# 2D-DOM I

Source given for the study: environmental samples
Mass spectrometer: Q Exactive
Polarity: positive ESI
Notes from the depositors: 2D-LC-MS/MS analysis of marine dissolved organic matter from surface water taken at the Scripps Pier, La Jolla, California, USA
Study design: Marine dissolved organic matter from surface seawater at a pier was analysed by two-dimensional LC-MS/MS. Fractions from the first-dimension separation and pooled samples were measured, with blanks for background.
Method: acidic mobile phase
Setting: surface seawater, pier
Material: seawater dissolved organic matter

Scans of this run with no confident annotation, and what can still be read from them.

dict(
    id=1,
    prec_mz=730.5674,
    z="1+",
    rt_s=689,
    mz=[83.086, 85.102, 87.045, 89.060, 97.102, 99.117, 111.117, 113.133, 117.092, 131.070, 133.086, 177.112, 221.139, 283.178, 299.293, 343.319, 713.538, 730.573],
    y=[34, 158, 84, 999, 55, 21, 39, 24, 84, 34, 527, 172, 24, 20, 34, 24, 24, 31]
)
[M+NH4]+ of C37H76O12; a weak lead is CCCCCCCCCCCCCCCOCCOCCOCCOCCOCCOCCOCCOCCOCCOCCOCCO or something close to it. Likely class: Organooxygen compounds.
Peak formulas, by exact mass: 85.102 = C6H13+ | 87.045 = C4H7O2+ | 89.060 = C4H9O2+ | 97.102 = C7H13+ | 117.092 = C6H13O2+ | 133.086 = C6H13O3+ | 177.112 = C8H17O4+ | 730.573 = C37H80NO12+ (precursor)
Ranked candidates for C37H76O12 [M+NH4]+: CCCCCCCCCCCCCCCOCCOCCOCCOCCOCCOCCOCCOCCOCCOCCOCCO 0.41 | not listed 0.59

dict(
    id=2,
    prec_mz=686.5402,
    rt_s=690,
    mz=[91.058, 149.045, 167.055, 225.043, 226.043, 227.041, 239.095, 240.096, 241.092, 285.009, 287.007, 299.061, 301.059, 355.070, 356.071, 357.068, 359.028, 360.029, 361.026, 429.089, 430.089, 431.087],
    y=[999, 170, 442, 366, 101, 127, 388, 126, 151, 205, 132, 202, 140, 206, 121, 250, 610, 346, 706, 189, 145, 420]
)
Small ions: 149.045 C5H9O5+.

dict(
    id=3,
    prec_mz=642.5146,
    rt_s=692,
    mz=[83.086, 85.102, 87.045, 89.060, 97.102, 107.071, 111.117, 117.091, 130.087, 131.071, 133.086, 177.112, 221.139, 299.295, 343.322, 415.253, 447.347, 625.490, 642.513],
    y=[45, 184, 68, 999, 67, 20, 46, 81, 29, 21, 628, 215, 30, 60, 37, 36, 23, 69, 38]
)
[M+NH4]+ of C33H68O10; a weak lead is CCCCCCCCCCCCCCCOCCOCCOCCOCCOCCOCCOCCOCCOCCO or something close to it. Likely class: Organooxygen compounds.
Peak formulas, by exact mass: 83.086 = C6H11+ | 85.102 = C6H13+ | 87.045 = C4H7O2+ | 89.060 = C4H9O2+ | 97.102 = C7H13+ | 111.117 = C8H15+ | 117.091 = C6H13O2+ | 133.086 = C6H13O3+ | 177.112 = C8H17O4+ | 299.295 = C19H39O2+ | 625.490 = C33H69O10+ (loss of NH3) | 642.513 = C33H72NO10+ (precursor)
Ranked candidates for C33H68O10 [M+NH4]+: CCCCCCCCCCCCCCCOCCOCCOCCOCCOCCOCCOCCOCCOCCO 0.52 | not listed 0.48

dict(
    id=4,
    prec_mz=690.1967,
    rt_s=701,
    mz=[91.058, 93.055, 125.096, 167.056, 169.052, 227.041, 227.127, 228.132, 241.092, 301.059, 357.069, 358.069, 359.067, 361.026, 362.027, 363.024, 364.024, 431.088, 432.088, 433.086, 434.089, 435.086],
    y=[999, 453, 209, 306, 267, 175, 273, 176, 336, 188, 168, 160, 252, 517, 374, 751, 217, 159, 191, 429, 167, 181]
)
Small ions: 169.052 C9H5N4+, 125.096 C8H13O+, 93.055 C3H9O3+.

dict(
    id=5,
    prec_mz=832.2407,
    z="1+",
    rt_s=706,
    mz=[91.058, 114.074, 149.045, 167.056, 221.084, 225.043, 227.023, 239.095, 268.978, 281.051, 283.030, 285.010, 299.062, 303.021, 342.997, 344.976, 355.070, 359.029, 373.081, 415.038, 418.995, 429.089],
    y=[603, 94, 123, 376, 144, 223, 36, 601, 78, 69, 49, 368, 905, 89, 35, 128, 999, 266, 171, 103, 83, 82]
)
Reads as siloxane background ion.

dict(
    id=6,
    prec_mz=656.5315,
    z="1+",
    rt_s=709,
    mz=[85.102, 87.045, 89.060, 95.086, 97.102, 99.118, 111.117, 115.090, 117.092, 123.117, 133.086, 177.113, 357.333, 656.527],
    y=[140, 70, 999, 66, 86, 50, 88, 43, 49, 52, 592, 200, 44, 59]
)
[M+NH4]+ of C34H70O10; a weak lead is CCCCCCCCCCCCCCCCOCCOCCOCCOCCOCCOCCOCCOCCOCCO or something close to it.
Peak formulas, by exact mass: 85.102 = C6H13+ | 87.045 = C4H7O2+ | 95.086 = C7H11+ | 97.102 = C7H13+ | 99.118 = C7H15+ | 111.117 = C8H15+ | 117.092 = C6H13O2+ | 123.117 = C9H15+ | 656.527 = C34H74NO10+ (precursor)
Ranked candidates for C34H70O10 [M+NH4]+: CCCCCCCCCCCCCCCCOCCOCCOCCOCCOCCOCCOCCOCCOCCO 0.66 | not listed 0.34

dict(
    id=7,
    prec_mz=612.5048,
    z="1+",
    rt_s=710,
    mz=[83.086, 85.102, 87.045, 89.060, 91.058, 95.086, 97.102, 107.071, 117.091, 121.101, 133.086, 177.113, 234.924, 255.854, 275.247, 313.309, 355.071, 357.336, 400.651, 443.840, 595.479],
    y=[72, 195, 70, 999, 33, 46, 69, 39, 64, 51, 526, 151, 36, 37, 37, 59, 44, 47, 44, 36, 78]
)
[M+NH4]+ of C32H66O9; a weak lead is CCCCCCCCCCCCCCCCOCCOCCOCCOCCOCCOCCOCCOCCO or something close to it. Likely class: Organooxygen compounds.
Peak formulas, by exact mass: 83.086 = C6H11+ | 85.102 = C6H13+ | 87.045 = C4H7O2+ | 95.086 = C7H11+ | 97.102 = C7H13+ | 117.091 = C6H13O2+ | 121.101 = C9H13+ | 595.479 = C32H67O9+ (loss of NH3)
Ranked candidates for C32H66O9 [M+NH4]+: CCCCCCCCCCCCCCCCOCCOCCOCCOCCOCCOCCOCCOCCO 0.53 | not listed 0.47

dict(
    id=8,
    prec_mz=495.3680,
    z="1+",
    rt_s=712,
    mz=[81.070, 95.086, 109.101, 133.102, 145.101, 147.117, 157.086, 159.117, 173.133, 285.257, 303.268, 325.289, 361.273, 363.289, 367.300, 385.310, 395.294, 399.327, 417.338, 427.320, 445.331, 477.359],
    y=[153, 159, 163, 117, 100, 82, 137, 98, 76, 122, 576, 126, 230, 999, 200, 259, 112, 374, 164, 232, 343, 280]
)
Ion C29H51O6+, likely [M+H]+ of C29H50O6; structure open.

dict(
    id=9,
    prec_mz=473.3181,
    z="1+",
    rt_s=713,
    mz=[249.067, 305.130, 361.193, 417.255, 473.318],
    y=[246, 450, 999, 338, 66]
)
Ion C29H46O3P+, likely [M+H]+ of C29H45O3P; structure open.

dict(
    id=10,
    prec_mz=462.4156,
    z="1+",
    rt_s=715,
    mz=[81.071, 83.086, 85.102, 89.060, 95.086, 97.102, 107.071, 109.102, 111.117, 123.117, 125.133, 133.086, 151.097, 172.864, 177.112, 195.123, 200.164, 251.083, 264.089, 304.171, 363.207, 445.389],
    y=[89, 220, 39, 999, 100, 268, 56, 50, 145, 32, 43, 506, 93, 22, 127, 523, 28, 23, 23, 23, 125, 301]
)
[M+NH4]+ of C26H52O5; a weak lead is 2-[2-[2-(2-octadec-9-enoxyethoxy)ethoxy]ethoxy]ethanol, CCCCCCCCC=CCCCCCCCCOCCOCCOCCOCCO or something close to it.
Peak formulas, by exact mass: 81.071 = C6H9+ | 83.086 = C6H11+ | 95.086 = C7H11+ | 97.102 = C7H13+ | 107.071 = C4H11O3+ | 109.102 = C8H13+ | 111.117 = C8H15+ | 125.133 = C9H17+ | 151.097 = C6H15O4+ | 195.123 = C8H19O5+ | 445.389 = C26H53O5+ (loss of NH3)
Ranked candidates for C26H52O5 [M+NH4]+: 2-[2-[2-(2-octadec-9-enoxyethoxy)ethoxy]ethoxy]ethanol, CCCCCCCCC=CCCCCCCCCOCCOCCOCCOCCO 0.63 | not listed 0.37

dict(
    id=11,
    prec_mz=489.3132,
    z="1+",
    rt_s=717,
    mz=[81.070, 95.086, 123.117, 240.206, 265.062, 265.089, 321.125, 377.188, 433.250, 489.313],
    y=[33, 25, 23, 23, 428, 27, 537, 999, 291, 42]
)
Ion C29H46O4P+, likely [M+H]+ of C29H45O4P; structure open.

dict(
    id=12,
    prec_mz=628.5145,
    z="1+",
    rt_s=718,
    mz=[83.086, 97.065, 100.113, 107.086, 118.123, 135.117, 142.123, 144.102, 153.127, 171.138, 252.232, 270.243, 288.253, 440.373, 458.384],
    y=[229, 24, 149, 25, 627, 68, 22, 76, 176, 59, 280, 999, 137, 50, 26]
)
Ion C36H70NO7+, likely [M+H]+ of C36H69NO7; structure open. Likely class: Fatty Acyls.
Peak formulas, by exact mass: 83.086 = C6H11+ | 100.113 = C6H14N+ | 118.123 = C6H16NO+ | 135.117 = C10H15+ | 144.102 = C7H14NO2+ | 153.127 = C10H17O+ | 171.138 = C10H19O2+ | 252.232 = C16H30NO+
Ranked candidates for C36H69NO7 [M+H]+: CCCCCCCC(O)CC(=O)OC(CCCCCCC)CC(=O)OC(CCCCCCC)CC(=O)NC(CO)CC(C)C (in silico) 0.16 | not listed 0.84

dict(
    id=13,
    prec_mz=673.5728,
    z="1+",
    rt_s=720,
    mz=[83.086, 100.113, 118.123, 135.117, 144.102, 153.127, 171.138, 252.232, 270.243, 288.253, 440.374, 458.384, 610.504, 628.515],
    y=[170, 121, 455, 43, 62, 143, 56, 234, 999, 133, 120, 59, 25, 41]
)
Small ions: 171.138 C10H19O2+, 153.127 C10H17O+, 144.102 C7H14NO2+, 118.123 C6H16NO+, 100.113 C6H14N+, 83.086 C6H11+.

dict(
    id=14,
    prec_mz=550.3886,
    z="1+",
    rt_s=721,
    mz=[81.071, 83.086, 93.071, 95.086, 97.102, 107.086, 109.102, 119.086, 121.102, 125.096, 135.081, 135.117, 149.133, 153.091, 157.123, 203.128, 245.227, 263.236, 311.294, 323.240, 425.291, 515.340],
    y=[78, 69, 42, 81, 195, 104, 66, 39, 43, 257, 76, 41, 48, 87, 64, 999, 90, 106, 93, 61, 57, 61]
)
Small ions: 157.123 C9H17O2+, 135.081 C9H11O+, 125.096 C8H13O+, 109.102 C8H13+, 107.086 C8H11+, 97.102 C7H13+, 95.086 C7H11+, 83.086 C6H11+, 81.071 C6H9+.

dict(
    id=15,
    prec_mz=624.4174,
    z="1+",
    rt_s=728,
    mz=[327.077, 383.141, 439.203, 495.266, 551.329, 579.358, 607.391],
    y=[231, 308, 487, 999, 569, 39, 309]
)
Tentative composition C38H59NO4P+.
